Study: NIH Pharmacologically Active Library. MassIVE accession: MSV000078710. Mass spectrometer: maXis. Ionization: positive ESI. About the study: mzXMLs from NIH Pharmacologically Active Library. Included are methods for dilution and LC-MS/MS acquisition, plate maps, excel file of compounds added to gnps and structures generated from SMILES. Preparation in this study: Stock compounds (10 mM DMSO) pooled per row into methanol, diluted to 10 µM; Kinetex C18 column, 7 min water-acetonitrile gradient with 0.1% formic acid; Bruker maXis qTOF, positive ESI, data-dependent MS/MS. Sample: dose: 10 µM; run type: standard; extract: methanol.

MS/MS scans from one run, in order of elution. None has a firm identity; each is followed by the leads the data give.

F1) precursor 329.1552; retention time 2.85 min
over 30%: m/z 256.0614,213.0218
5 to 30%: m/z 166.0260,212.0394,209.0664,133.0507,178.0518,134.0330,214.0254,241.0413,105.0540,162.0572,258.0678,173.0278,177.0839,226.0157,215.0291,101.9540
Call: [M+H]+ of C15H24N2O4S, probably tiapride, CCN(CC)CCNC(=O)c1cc(S(C)(=O)=O)ccc1OC.
Peak assignments: 105.0540 C4H9O3+; 133.0507 C5H9O4+; 162.0572 C6H12NO2S+; 173.0278 C7H9O3S+; 178.0518 C6H12NO3S+; 213.0218 C9H9O4S+; 256.0614 C11H14NO4S+
Ranked candidates for C15H24N2O4S [M+H]+: tiapride, CCN(CC)CCNC(=O)c1cc(S(C)(=O)=O)ccc1OC 79%; CCN(CC)CCNC(=O)c1ccc(S(C)(=O)=O)cc1OC 11%; not listed 10%

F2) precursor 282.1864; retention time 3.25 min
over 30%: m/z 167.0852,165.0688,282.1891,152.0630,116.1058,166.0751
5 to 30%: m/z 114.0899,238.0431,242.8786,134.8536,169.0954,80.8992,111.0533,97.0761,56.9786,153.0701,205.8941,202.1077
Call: [M+H]+ of C19H23NO; best candidate, uncertain: Diphenylpyraline, CN1CCC(OC(c2ccccc2)c2ccccc2)CC1. A better scan would help confirm this.
Peak assignments: 114.0899 C6H12NO+; 116.1058 C6H14NO+; 153.0701 C12H9+; 165.0688 C13H9+; 167.0852 C13H11+
Ranked candidates for C19H23NO [M+H]+: Diphenylpyraline, CN1CCC(OC(c2ccccc2)c2ccccc2)CC1 54%; 1-(2-benzhydryloxyethyl)pyrrolidine, c1ccc(C(OCCN2CCCC2)c2ccccc2)cc1 3%; not listed 43%

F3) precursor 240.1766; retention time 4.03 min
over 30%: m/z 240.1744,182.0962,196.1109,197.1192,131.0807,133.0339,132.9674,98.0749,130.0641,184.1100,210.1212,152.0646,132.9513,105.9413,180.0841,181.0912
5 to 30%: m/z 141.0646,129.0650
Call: Tentative composition C17H22N+. Much of the strong signal is not assigned to this ion.

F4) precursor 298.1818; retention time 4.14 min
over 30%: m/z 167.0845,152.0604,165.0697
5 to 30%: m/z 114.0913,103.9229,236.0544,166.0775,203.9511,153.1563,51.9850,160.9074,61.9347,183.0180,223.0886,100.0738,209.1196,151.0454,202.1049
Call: Ion C19H24NO2+, likely [M+H]+ of C19H23NO2; structure open. Class: Benzene and substituted derivatives.
Peak assignments: 100.0738 C5H10NO+; 114.0913 C6H12NO+; 165.0697 C13H9+; 167.0845 C13H11+

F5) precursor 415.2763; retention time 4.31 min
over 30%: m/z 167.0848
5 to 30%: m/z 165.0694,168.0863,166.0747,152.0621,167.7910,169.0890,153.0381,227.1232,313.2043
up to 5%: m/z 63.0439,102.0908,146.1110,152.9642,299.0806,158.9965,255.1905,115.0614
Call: [M+H]+ of C28H34N2O; best candidate, uncertain: 1-[2-(benzhydryloxy)ethyl]-4-(3-phenylpropyl)piperazine, c1ccc(CCCN2CCN(CCOC(c3ccccc3)c3ccccc3)CC2)cc1.
Peak assignments: 102.0908 C5H12NO+; 165.0694 C13H9+; 167.0848 C13H11+
Ranked candidates for C28H34N2O [M+H]+: 1-[2-(benzhydryloxy)ethyl]-4-(3-phenylpropyl)piperazine, c1ccc(CCCN2CCN(CCOC(c3ccccc3)c3ccccc3)CC2)cc1 58%; not listed 42%

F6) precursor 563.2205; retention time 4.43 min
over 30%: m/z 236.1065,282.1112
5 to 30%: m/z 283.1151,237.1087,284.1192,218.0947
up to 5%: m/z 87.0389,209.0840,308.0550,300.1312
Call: [2M+H]+ of C17H15NO3; probably indoprofen, CC(C(=O)O)c1ccc(N2Cc3ccccc3C2=O)cc1 or a near isomer. This ion alone may not settle the call.
Peak assignments: 218.0947 C16H12N+; 236.1065 C16H14NO+; 282.1112 C17H16NO3+

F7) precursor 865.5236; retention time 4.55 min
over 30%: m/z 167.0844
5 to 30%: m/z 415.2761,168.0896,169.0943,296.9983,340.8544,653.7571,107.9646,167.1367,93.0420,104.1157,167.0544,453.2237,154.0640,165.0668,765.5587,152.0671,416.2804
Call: Tentative composition C56H67F2N4O2+. This ion alone may not settle the call.
Peak assignments: 165.0668 C8H9N2O2+; 167.0544 C6H7N4O2+; 167.1367 C7H17F2N2+

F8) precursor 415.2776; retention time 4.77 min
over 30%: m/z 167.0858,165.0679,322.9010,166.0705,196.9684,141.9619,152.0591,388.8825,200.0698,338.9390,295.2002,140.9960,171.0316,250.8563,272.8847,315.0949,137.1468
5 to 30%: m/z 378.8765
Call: Tentative composition C28H35N2O+. A better scan would help confirm this. Much of the strong signal is not assigned to this ion.

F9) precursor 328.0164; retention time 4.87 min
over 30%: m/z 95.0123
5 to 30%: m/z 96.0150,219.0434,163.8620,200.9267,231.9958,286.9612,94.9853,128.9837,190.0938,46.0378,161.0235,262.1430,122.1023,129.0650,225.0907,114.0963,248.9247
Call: [M+H]+ of C14H11Cl2NO4, probably Diloxanide furoate, CN(C(=O)C(Cl)Cl)c1ccc(OC(=O)c2ccco2)cc1. Much of the strong signal is not assigned to this ion.

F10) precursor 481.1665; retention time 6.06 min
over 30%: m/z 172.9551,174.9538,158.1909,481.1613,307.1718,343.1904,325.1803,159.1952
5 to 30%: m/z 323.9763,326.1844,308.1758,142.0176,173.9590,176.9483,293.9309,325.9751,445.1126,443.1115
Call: [M+Na]+ of C22H32Cl2N2O4, probably Lorglumide, CCCCCN(CCCCC)C(=O)C(CCC(=O)O)NC(=O)c1ccc(Cl)c(Cl)c1. This ion alone may not settle the call.
Peak assignments: 142.0176 C4H10Cl2N+; 158.1909 C10H24N+; 172.9551 C7H3Cl2O+; 323.9763 C12H9Cl2NNaO4+; 481.1613 C22H32Cl2N2NaO4+ precursor

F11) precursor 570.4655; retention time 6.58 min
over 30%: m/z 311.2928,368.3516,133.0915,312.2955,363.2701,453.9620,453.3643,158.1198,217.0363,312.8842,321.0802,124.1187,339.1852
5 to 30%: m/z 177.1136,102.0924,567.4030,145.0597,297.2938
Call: Tentative composition C33H62NO6+. The selected precursor is its M+2 isotope peak.

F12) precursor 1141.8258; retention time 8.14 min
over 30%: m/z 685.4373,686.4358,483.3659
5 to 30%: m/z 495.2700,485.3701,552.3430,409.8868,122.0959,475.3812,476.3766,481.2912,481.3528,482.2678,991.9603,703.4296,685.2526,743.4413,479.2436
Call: Tentative composition C64H117O16+. This ion alone may not settle the call.
Peak assignments: 475.3812 C30H51O4+; 481.3528 C28H49O6+; 685.4373 C33H65O14+; 703.4296 C36H63O13+; 743.4413 C35H67O16+
